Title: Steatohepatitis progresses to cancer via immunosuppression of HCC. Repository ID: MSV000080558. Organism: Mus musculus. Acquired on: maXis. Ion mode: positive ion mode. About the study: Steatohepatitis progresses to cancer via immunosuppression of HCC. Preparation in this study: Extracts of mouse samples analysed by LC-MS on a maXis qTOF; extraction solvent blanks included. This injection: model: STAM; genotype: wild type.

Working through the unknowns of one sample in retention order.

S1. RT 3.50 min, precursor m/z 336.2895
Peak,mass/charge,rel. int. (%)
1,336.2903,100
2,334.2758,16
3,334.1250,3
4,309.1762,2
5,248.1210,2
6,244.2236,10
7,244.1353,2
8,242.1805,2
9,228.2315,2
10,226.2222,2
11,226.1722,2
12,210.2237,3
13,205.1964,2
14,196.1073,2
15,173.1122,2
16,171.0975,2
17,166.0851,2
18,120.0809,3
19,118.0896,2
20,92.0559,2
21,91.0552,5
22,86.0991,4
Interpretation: Composition C21H38NO2+; not identified further.

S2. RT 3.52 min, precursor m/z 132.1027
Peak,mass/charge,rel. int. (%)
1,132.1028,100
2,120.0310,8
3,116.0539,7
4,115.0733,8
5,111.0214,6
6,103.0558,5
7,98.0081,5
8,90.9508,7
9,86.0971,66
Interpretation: Neutral losses: CH2O2 to 86.0971. Tentatively Leucine, CC(C)CC(N)C(=O)O or a related isomer (C6H13NO2, [M+H]+). Likely class: Carboxylic acids and derivatives. A better scan would help confirm this. Confidence 0.67.
Structure candidates for C6H13NO2 [M+H]+, most likely first: Leucine, CC(C)CC(N)C(=O)O, p=0.67; Isoleucine, CCC(C)C(N)C(=O)O, p=0.04; something else, p=0.29

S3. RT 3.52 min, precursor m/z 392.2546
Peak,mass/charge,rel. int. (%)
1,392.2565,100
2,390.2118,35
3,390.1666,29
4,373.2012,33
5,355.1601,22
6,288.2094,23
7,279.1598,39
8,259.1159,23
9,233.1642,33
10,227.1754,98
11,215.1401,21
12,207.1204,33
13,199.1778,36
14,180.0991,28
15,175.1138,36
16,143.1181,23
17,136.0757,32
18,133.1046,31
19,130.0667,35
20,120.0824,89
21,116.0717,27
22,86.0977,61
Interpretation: Fragment formulas: 279.1598 C16H23O4+, 227.1754 C12H23N2O2+, 136.0757 C8H10NO+. Tentative composition C21H34N3O4+.

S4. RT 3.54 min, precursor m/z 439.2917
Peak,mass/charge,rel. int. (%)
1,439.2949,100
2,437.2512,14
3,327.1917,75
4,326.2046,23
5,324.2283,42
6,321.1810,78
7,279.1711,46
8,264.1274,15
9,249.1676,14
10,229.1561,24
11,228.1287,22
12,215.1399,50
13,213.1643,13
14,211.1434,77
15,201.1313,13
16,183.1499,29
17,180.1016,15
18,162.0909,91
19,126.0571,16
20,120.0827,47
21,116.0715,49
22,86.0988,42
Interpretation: Fragments: 327.1917 C16H27N2O5+, 321.1810 C17H25N2O4+, 215.1399 C10H19N2O3+, 116.0715 C5H10NO2+. Tentative composition C22H39N4O5+. Confidence 0.51.

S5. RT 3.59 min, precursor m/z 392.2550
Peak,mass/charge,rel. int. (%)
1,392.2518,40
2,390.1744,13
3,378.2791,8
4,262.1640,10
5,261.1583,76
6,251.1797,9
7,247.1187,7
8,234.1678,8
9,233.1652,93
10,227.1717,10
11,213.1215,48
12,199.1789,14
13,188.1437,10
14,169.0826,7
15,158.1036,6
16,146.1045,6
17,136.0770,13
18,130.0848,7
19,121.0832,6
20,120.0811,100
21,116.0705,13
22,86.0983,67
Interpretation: Composition C21H34N3O4+; not identified further. A better scan would help confirm this.

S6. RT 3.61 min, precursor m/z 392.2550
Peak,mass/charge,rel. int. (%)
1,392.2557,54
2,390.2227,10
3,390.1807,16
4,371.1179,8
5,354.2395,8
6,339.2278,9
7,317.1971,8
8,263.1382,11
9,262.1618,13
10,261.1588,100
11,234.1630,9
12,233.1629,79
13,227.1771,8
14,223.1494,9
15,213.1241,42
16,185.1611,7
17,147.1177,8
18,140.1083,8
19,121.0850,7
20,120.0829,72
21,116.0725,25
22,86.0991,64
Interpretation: Composition C21H34N3O4+; not identified further. A better scan would help confirm this.

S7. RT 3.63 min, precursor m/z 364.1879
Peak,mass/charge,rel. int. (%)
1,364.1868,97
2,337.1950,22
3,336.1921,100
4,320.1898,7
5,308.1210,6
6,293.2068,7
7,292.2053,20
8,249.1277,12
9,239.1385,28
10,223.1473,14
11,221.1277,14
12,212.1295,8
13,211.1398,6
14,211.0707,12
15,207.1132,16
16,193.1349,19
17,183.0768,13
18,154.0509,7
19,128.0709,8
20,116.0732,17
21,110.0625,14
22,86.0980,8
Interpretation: Composition C18H26N3O5+; not identified further. A better scan would help confirm this. Confidence 0.90.

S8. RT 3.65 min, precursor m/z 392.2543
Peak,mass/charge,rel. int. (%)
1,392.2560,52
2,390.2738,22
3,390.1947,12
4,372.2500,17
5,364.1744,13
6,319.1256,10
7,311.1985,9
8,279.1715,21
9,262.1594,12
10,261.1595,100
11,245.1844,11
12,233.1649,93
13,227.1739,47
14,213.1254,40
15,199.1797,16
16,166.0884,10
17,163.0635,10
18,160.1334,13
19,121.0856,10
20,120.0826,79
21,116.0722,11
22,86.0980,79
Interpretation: C21H34N3O4+; most likely C21H33N3O4 as [M+H]+. No structure assigned.

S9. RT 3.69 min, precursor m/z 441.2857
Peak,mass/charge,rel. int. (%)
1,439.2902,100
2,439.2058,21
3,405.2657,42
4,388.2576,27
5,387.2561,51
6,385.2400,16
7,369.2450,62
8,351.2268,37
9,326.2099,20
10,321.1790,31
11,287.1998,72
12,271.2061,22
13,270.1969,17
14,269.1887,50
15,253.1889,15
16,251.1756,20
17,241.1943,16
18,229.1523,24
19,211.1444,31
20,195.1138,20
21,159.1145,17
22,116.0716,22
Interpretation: Neutral losses: 2 H2O to 405.2657, 3 H2O to 387.2561. Low-mass fragments fit 116.0716 C5H10NO2+. No confident formula. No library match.

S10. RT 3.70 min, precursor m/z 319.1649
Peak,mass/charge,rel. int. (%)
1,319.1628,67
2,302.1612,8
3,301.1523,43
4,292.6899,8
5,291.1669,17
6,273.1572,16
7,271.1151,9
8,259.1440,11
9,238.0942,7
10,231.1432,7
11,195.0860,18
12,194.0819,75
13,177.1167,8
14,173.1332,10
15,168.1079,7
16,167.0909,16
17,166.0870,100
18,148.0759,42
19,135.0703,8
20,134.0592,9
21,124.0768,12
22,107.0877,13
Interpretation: Neutral losses: C2H4O2 to 259.1440. Low-mass fragments fit 173.1332 C13H17+, 124.0768 C7H10NO+. No confident formula. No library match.

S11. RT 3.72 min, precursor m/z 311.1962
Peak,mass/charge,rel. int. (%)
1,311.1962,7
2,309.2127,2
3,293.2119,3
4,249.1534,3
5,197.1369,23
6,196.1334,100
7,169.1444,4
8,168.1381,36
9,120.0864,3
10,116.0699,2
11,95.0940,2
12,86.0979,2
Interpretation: C16H27N2O4+; most likely C16H26N2O4 as [M+H]+. No structure assigned. A better scan would help confirm this. Confidence 0.73.

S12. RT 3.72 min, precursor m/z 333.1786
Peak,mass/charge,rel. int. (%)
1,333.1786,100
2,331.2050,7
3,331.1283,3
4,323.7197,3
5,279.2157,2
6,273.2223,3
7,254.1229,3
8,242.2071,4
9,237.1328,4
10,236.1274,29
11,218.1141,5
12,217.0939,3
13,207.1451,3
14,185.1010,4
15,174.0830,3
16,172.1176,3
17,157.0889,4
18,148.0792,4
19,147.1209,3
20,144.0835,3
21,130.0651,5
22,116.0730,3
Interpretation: Fragments: 236.1274 C11H19NNaO3+, 130.0651 C9H8N+. Tentative composition C16H26N2NaO4+.

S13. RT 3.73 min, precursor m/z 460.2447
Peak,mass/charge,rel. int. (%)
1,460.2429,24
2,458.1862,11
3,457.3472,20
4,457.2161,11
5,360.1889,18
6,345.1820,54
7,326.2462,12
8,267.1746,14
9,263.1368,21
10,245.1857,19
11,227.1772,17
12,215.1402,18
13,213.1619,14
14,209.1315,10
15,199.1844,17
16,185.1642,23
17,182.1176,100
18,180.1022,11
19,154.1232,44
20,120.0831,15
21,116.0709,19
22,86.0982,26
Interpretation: Fragment formulas: 345.1820 C19H25N2O4+, 182.1176 C10H16NO2+, 154.1232 C9H16NO+. Tentative composition C24H34N3O6+. Confidence 0.58.

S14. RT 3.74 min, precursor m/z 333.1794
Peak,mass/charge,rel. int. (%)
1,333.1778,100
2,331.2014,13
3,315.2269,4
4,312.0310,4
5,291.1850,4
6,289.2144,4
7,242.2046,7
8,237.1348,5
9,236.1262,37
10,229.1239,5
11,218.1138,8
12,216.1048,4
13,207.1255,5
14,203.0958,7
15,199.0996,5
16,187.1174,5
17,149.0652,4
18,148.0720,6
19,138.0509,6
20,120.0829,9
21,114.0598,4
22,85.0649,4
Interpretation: Tentative composition C16H26N2NaO4+. A better scan would help confirm this.

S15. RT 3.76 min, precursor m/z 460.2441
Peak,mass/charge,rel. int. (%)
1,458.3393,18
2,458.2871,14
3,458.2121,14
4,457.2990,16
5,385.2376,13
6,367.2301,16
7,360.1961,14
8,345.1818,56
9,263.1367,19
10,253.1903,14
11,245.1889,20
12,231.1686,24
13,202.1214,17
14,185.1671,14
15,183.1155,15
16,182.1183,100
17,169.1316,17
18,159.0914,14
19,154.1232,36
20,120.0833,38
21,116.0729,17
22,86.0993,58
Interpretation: Main product ions: 345.1818 C19H25N2O4+, 182.1183 C10H16NO2+, 154.1232 C9H16NO+. Tentative composition C24H34N3O6+. Confidence 0.87.

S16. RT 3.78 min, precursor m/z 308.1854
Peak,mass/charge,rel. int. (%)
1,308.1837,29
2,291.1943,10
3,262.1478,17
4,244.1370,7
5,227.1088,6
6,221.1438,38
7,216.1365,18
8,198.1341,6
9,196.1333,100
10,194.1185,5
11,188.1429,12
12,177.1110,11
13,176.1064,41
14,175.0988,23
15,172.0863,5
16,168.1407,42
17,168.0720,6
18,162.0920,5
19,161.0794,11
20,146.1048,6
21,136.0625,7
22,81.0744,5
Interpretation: Main product ions: 196.1333 C11H18NO2+, 194.1185 C11H16NO2+, 162.0920 C10H12NO+. Tentative composition C17H26NO4+.

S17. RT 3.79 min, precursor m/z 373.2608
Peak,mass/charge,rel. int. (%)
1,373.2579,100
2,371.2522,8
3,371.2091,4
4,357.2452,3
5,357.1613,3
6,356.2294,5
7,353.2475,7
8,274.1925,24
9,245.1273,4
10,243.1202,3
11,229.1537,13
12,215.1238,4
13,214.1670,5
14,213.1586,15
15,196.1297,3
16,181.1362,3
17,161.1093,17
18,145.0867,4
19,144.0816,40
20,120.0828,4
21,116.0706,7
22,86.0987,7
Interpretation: Low-mass fragments fit 144.0816 C10H10N+, 116.0706 C5H10NO2+. No confident formula. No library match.

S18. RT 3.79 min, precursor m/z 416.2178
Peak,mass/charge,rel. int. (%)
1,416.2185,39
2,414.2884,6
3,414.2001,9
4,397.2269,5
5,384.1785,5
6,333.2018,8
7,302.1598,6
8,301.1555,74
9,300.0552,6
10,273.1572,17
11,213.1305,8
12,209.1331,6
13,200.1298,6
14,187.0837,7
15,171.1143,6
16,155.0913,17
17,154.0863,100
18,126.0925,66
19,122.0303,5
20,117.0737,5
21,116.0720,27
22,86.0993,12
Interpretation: Fragments: 301.1555 C17H21N2O3+, 209.1331 C16H17+, 200.1298 C10H18NO3+, 171.1143 C8H15N2O2+, 154.0863 C8H12NO2+, 126.0925 C7H12NO+. C22H30N3O5+; most likely C22H29N3O5 as [M+H]+. No structure assigned. Confidence 0.73.

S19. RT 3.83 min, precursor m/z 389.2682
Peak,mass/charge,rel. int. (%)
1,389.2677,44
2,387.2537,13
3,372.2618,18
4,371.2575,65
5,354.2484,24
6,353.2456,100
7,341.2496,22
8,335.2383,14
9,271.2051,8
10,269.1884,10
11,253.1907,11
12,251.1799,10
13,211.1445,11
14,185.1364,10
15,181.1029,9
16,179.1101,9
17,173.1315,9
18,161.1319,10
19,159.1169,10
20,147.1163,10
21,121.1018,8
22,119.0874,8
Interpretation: Neutral losses: 3 H2O to 335.2383. Composition C24H37O4+; not identified further. A better scan would help confirm this.

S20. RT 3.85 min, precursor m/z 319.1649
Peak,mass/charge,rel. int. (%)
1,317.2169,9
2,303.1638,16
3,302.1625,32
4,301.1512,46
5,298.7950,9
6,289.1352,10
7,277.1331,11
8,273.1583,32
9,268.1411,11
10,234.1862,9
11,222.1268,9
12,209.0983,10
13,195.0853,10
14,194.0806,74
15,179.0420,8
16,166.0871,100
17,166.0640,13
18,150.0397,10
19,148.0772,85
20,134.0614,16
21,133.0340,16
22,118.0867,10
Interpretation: Peaks explained: 166.0871 C9H12NO2+, 148.0772 C9H10NO+, 134.0614 C8H8NO+, 118.0867 C5H12NO2+. Tentative composition C17H23N2O4+. Confidence 0.84.
Structure candidates for C17H22N2O4 [M+H]+, most likely first: CCc1c(Cc2[nH]c(C(=O)O)c(C)c2CC)[nH]c(C(=O)O)c1C, p=0.14; something else, p=0.86

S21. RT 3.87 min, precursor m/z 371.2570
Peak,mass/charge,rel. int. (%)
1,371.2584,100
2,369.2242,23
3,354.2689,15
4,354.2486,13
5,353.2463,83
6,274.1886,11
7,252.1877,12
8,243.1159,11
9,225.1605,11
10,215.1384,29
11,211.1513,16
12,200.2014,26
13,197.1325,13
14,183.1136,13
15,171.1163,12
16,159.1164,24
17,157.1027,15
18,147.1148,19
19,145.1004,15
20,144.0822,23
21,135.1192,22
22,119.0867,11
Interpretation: Peaks explained: 197.1325 C15H17+, 159.1164 C12H15+, 119.0867 C9H11+. Composition C24H35O3+; not identified further. Possibly formed in the source.

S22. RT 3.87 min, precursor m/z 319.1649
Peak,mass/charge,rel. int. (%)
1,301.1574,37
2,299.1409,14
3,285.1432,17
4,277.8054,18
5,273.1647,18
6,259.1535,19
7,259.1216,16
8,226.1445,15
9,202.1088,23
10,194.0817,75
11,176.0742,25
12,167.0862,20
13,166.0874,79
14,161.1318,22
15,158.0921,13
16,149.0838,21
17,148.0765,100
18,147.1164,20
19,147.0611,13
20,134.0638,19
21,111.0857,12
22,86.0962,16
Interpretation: Low-mass fragments fit 166.0874 C9H12NO2+, 147.1164 C11H15+, 86.0962 C5H12N+. Commonly read as 86.0962 (leucine or isoleucine immonium), though other structures fit. Ranked ion formulas (unconfirmed): C17H23N2O4+ 0.89. The first would be C17H22N2O4 as [M+H]+. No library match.
